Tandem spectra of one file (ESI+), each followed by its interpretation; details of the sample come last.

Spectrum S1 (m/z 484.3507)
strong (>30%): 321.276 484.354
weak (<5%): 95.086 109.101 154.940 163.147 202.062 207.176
Low-mass fragments fit 109.101 C8H13+, 95.086 C7H11+. No formula scored well. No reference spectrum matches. RT 640 s.

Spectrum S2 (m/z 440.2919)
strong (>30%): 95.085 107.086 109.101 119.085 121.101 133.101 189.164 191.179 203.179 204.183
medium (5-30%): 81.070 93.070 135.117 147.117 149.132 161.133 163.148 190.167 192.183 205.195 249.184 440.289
Formula candidates: C24H43NO4P+ (90% of fragment height). If right, neutral C24H42NO4P, [M+H]+. If C24H43NO4P+: fragments: 205.195 C15H25+, 203.179 C15H23+, 191.179 C14H23+, 189.164 C14H21+, 163.148 C12H19+, 161.133 C12H17+, 149.132 C11H17+, 147.117 C11H15+, 135.117 C10H15+, 133.101 C10H13+, 121.101 C9H13+, 119.085 C9H11+, 109.101 C8H13+, 107.086 C8H11+, 95.085 C7H11+, 93.070 C7H9+, 81.070 C6H9+. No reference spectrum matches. RT 635 s.

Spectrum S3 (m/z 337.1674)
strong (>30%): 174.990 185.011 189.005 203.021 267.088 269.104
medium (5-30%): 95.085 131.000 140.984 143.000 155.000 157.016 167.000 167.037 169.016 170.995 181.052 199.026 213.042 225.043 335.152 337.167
Reads as metal adduct ion. RT 653 s.

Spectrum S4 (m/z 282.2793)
strong (>30%): 81.070 [C6H9+] 83.086 [C6H11+] 95.086 [C7H11+] 97.101 [C7H13+] 247.242 [C18H31+ (H2O + NH3 lost)] 282.279 [C18H36NO+ precursor]
medium (5-30%): 71.086 [C5H11+] 85.101 [C6H13+] 93.070 [C7H9+] 97.065 [C6H9O+] 100.076 [C5H10NO+] 107.085 [C8H11+] 109.101 [C8H13+] 111.080 [C7H11O+] 111.117 [C8H15+] 114.091 [C6H12NO+] 121.101 [C9H13+] 128.107 [C7H14NO+] 135.117 [C10H15+] 149.133 [C11H17+] 163.148 265.253 [C18H33O+ (NH3 lost)]
Tentatively the lipid FA 18:1 amide (C18H35NO, [M+H]+). RT 658 s.

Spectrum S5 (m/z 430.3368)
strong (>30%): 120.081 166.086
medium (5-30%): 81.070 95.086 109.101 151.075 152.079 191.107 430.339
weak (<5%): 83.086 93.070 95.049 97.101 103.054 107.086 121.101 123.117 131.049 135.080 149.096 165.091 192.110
Low-mass fragments fit 120.081 C8H10N+, 109.101 C8H13+, 95.086 C7H11+, 81.070 C6H9+. Commonly read as 120.081 (phenylalanine immonium), though other structures fit. No formula scored well. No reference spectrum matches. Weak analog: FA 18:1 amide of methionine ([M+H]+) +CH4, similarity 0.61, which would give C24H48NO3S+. RT 697 s.

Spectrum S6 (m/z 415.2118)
strong (>30%): 119.086 [C9H11+]
medium (5-30%): 137.060 [C8H9O2+] 163.076 [C10H11O2+] 177.091 [C11H13O2+] 191.106 [C12H15O2+]
weak (<5%): 81.070 [C6H9+] 91.054 95.086 107.085 109.101 117.070 121.065 135.080 149.096 161.096
C24H31O6+; most likely C24H30O6 as [M+H]+. No structure assigned. RT 668 s.
Structure candidates for C24H30O6 [M+H]+, most likely first: 0.48 Eplerenone, COC(=O)C1CC2=CC(=O)CCC2(C)C23OC2CC2(C)C(CCC24CCC(=O)O4)C13; 0.05 COc1cc(CC(C)C(C)Cc2ccc(OC(C)=O)c(OC)c2)ccc1OC(C)=O; 0.04 COc1cc(CCC(=O)CC(O)CC2(c3ccc(O)c(O)c3)CCCC2)ccc1O; 0.43 other

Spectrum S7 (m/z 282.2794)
strong (>30%): 83.086 [C6H11+] 95.086 [C7H11+] 97.101 [C7H13+] 282.279 [C18H36NO+ precursor]
medium (5-30%): 71.086 [C5H11+] 81.070 [C6H9+] 85.101 [C6H13+] 86.060 [C4H8NO+] 93.070 [C7H9+] 97.065 [C6H9O+] 100.076 [C5H10NO+] 107.086 [C8H11+] 109.101 [C8H13+] 111.080 [C7H11O+] 111.117 [C8H15+] 114.091 [C6H12NO+] 121.101 [C9H13+] 128.107 [C7H14NO+] 135.117 [C10H15+] 149.133 [C11H17+] 247.242 [C18H31+ (H2O + NH3 lost)] 265.253 [C18H33O+ (NH3 lost)]
Tentatively the lipid FA 18:1 amide (C18H35NO, [M+H]+). RT 672 s.

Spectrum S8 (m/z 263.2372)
strong (>30%): 81.070 [C6H9+] 95.085 [C7H11+] 109.101 [C8H13+] 245.226 [C18H29+ (H2O lost)] 263.237 [C18H31O+ precursor]
medium (5-30%): 79.054 [C6H7+] 83.085 [C6H11+] 91.054 [C7H7+] 93.070 [C7H9+] 105.070 [C8H9+] 107.085 [C8H11+] 119.085 [C9H11+] 121.101 [C9H13+] 123.117 [C9H15+] 133.101 [C10H13+] 135.117 [C10H15+] 147.117 [C11H15+] 149.132 [C11H17+] 161.132 [C12H17+] 163.148 [C12H19+] 175.148 [C13H19+ (C5H12O lost)] 189.164 [C14H21+ (C4H10O lost)]
The ion is C18H31O+. Likely class: Fatty Acyls. RT 652 s.

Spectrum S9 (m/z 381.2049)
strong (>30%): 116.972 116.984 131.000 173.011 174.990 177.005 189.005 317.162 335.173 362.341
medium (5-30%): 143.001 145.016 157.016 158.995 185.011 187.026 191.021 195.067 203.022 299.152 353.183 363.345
No formula scored well. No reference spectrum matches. RT 633 s.

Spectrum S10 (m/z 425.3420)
strong (>30%): 81.070 [C6H9+] 95.085 [C7H11+] 107.086 [C8H11+] 109.101 [C8H13+] 121.101 [C9H13+] 123.117 [C9H15+] 165.091 [C10H13O2+]
medium (5-30%): 83.086 [C6H11+] 93.070 [C7H9+] 105.070 [C8H9+] 119.085 [C9H11+] 133.101 [C10H13+] 135.117 [C10H15+] 145.101 [C11H13+] 147.117 [C11H15+] 149.132 [C11H17+] 159.117 [C12H15+] 161.132 [C12H17+] 163.148 [C12H19+] 187.148 [C14H19+] 203.180 [C15H23+] 217.196
[M+H]+ of C29H44O2; a weak lead is alpha-Tocotrienol, CC(C)=CCCC(C)=CCCC(C)=CCCC1(C)CCc2c(C)c(O)c(C)c(C)c2O1 or something close to it. RT 662 s.
Structure candidates, most likely first: 0.31 alpha-Tocotrienol, CC(C)=CCCC(C)=CCCC(C)=CCCC1(C)CCc2c(C)c(O)c(C)c(C)c2O1 as [M+H]+; 0.07 C=C(CCC=C(C)CCC=C(C)CCC=C(C)C)CCc1c(C)c(O)c(C)c(C)c1O as [M+H]+; 0.05 CC(C)=CCCC(C)=CCCC(C)=CCCC(C)(O)CCc1c(C)c(O)c(C)c(C)c1O as [M+H-H2O]+; 0.04 C=CC(=C(C)CCC=C(C)CCCC(C)C)C1(C)CCc2c(C)c(O)c(C)c(C)c2O1 as [M+H]+; 0.04 CC(C)=CCCC(C)=CCCC(C)=CCCC(C)(O)CCc1c(C)c(C)c(O)c(O)c1C as [M+H-H2O]+; 0.49 other

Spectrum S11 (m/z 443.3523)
strong (>30%): 81.070 [C6H9+] 95.086 [C7H11+] 109.101 [C8H13+] 146.060 149.096 [C10H13O+] 159.092 165.091 [C10H13O2+] 188.070
medium (5-30%): 83.086 [C6H11+] 93.070 [C7H9+] 97.101 [C7H13+] 107.086 [C8H11+] 111.117 [C8H15+] 119.085 [C9H11+] 121.101 [C9H13+] 123.117 [C9H15+] 133.101 [C10H13+] 135.117 [C10H15+] 139.075 [C8H11O2+] 149.132 [C11H17+] 205.097 205.122 [C13H17O2+]
Ion formula probably C29H47O3+. This ion alone may not settle the call. RT 645 s.

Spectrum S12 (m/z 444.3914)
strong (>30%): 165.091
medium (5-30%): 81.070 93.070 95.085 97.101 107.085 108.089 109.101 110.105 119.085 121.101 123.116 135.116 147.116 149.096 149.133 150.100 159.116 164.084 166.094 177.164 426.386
Low-mass fragments fit 165.091 C10H13O2+, 149.133 C11H17+, 149.096 C10H13O+, 147.116 C11H15+, 135.116 C10H15+, 123.116 C9H15+, 121.101 C9H13+, 119.085 C9H11+, 109.101 C8H13+, 107.085 C8H11+, 97.101 C7H13+, 95.085 C7H11+, 93.070 C7H9+, 81.070 C6H9+. No formula scored well. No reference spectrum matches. RT 658 s.

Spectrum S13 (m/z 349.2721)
strong (>30%): 349.272 [C22H37O3+ precursor]
medium (5-30%): 123.080 [C8H11O+] 179.143 [C12H19O+]
weak (<5%): 79.054 [C6H7+] 81.070 [C6H9+] 93.070 [C7H9+] 95.085 [C7H11+] 109.065 [C7H9O+] 109.101 [C8H13+] 252.032 268.134 293.212
Ion formula probably C22H37O3+. RT 632 s.
Structure candidates for C22H36O3 [M+H]+, most likely first: 0.09 CCCC=Cc1oc(CCCCCCCCCCC(=O)O)c(C)c1C; 0.07 12,15-Epoxy-13,14-dimethyleicosa-10,12,14-trienoic acid, CCCCCc1oc(C=CCCCCCCCCC(=O)O)c(C)c1C; 0.84 other

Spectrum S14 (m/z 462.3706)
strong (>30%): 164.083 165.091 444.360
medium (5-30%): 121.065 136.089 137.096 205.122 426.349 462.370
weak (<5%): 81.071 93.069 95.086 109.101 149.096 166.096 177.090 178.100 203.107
Mass differences fit H2O to 444.360, 2 H2O to 426.349. Formula candidates: C25H53NO4P+ (84% of fragment height); C27H48N3O3+ (84% of fragment height). If right, neutral C25H52NO4P, [M+H]+. If C25H53NO4P+: peaks explained: 444.360 C25H51NO3P+, 137.096 C9H13O+, 121.065 C8H9O+. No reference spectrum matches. RT 646 s.

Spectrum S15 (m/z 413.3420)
strong (>30%): 149.096 [C10H13O+] 151.075 [C9H11O2+] 175.112 [C12H15O+] 189.127 [C13H17O+]
medium (5-30%): 81.070 [C6H9+] 83.086 [C6H11+] 93.070 [C7H9+] 95.085 [C7H11+] 107.086 [C8H11+] 109.101 [C8H13+] 121.102 [C9H13+] 135.116 [C10H15+] 137.059 [C8H9O2+] 147.116 [C11H15+] 165.091 [C10H13O2+] 174.104 [C12H14O+•] 177.091 [C11H13O2+] 189.091 [C12H13O2+] 191.107 [C12H15O2+] 203.143 [C14H19O+] 205.122 [C13H17O2+] 413.341 [C28H45O2+ precursor]
The ion is C28H45O2+. A better scan would help confirm this. RT 663 s.

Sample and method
Listed for the study as a whole: Homo sapiens, Solanum lycopersicum
MS platform: Q Exactive
Material: mixture of extracts
Method: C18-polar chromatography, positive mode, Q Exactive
Group: mixture percent fecal 1_fecal 2_tomato_serum: 0_75_0_25
Extract: 70/30 methanol/water, SPE
Title: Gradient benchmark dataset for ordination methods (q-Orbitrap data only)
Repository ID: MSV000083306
